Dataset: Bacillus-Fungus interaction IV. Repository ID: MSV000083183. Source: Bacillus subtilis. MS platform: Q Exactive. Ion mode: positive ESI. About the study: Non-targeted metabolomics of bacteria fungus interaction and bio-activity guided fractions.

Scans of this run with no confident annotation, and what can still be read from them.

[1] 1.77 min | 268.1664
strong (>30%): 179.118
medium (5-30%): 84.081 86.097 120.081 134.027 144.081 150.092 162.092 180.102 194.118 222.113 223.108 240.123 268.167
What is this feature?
Neutral losses: C2H7N to 223.108. Tentative composition C13H22N3O3+. (p = 0.81)

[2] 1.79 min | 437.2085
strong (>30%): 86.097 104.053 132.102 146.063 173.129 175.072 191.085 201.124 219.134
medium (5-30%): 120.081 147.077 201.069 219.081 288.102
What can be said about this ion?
Low-mass fragments fit 173.129 C8H17N2O2+, 132.102 C6H14NO2+, 86.097 C5H12N+. Possible markers: 86.097 (leucine or isoleucine immonium). No confident formula. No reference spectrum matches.

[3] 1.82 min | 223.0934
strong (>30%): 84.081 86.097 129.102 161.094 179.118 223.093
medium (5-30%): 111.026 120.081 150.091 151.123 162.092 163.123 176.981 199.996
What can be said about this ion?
Low-mass fragments fit 150.091 C9H12NO+. No confident formula. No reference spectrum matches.

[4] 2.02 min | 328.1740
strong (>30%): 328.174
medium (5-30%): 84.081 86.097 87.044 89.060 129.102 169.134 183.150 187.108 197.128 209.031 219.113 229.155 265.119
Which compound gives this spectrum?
Tentative composition C14H27NNaO6+. Another ion of the same compound would help confirm this.

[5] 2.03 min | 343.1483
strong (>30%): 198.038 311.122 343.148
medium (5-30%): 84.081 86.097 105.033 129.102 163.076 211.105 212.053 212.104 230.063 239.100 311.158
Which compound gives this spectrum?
Neutral losses: CH4O to 311.122. Tentative composition C13H24N2NaO7+. Another ion of the same compound would help confirm this. (p = 0.63)

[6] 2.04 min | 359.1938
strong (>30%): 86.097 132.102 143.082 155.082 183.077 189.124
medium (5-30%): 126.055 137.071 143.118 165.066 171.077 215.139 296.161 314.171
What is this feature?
Neutral losses: CH3NO to 314.171. Tentative formulas, best first: C15H27N4O6+ (100% of fragment height). The first would be C15H26N4O6 as [M+H]+. Under C15H27N4O6+: main product ions: 189.124 C8H17N2O3+, 183.077 C8H11N2O3+, 143.082 C6H11N2O2+, 86.097 C5H12N+. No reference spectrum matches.

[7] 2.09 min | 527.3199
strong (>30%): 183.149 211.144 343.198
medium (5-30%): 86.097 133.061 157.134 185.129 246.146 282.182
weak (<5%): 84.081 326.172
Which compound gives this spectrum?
Tentative composition C24H43N6O7+. (p = 0.79).
Chance of each structure for C24H42N6O7 [M+H]+: 16% CC(C)CC(NC(=O)CNC(=O)C(CC(C)C)NC(=O)C1CCCN1)C(=O)NC(C)C(=O)NCC(=O)O; 6% CC(C)CC(NC(=O)CNC(=O)C(CC(C)C)NC(=O)C1CCCN1)C(=O)NCC(=O)NC(C)C(=O)O; 5% CC(C)CC(NC(=O)C1CCCN1)C(=O)NC(C)C(=O)NCC(=O)NC(C(=O)NC(C)C(=O)O)C(C)C; 4% CCC(C)C(NC(=O)C(C)NC(=O)C(CC(C)C)NC(=O)C1CCCN1)C(=O)NC(CC(N)=O)C(=O)O (in silico); 3% CCC(C)C(NC(=O)C(CC(=O)O)NC(=O)C(C)NC(=O)C(CC(C)C)NC(=O)C1CCCN1)C(N)=O (in silico); 66% something else

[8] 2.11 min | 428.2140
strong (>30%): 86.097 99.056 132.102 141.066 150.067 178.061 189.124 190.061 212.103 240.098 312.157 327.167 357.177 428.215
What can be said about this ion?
Low-mass fragments fit 141.066 C6H9N2O2+, 99.056 C4H7N2O+, 86.097 C5H12N+. Possible markers: 86.097 (leucine or isoleucine immonium). Tentative formulas, best first: C18H30N5O7+ (96% of fragment height). The first would be C18H29N5O7 as [M+H]+. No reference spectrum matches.

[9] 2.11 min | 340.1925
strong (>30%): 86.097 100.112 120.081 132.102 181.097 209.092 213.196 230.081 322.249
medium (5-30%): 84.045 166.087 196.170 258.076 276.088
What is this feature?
Main product ions: 132.102 C6H14NO2+, 120.081 C8H10N+, 100.112 C6H14N+, 86.097 C5H12N+. Tentative composition C21H26NO3+. (p = 0.50)

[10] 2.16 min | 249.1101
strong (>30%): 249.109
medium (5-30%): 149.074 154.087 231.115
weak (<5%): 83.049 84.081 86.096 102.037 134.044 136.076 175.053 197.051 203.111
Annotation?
Low-mass fragments fit 154.087 C8H12NO2+, 84.081 C5H10N+, 83.049 C5H7O+. Possible markers: 84.081 (lysine or pipecolate immonium). No confident formula. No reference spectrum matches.

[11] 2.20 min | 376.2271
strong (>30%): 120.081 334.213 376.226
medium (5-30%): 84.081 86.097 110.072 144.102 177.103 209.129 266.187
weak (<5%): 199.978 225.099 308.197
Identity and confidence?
Low-mass fragments fit 120.081 C8H10N+, 110.072 C5H8N3+, 86.097 C5H12N+. Possible markers: 120.081 (phenylalanine immonium), 110.072 (histidine immonium), 86.097 (leucine or isoleucine immonium). No confident formula. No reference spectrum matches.

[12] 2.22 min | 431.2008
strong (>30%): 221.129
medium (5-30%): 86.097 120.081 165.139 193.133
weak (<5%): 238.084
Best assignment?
Low-mass fragments fit 165.139 C10H17N2+, 120.081 C8H10N+, 86.097 C5H12N+. No confident formula. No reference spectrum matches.

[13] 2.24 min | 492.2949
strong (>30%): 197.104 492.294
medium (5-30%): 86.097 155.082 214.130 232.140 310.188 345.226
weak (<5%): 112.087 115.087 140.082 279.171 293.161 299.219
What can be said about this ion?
C23H38N7O5+; most likely C23H37N7O5 as [M+H]+. No structure assigned. (p = 0.74)

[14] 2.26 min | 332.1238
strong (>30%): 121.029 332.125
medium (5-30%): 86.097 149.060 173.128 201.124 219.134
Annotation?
Low-mass fragments fit 86.097 C5H12N+. Possible markers: 86.097 (leucine or isoleucine immonium). Tentative formulas, best first: C16H18N3O5+ (75% of fragment height). The first would be C16H17N3O5 as [M+H]+. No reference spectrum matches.

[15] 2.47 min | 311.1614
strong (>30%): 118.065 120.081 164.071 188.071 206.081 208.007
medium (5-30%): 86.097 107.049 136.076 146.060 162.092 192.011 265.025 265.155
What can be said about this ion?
Tentative composition C15H23N2O5+. (p = 0.57)
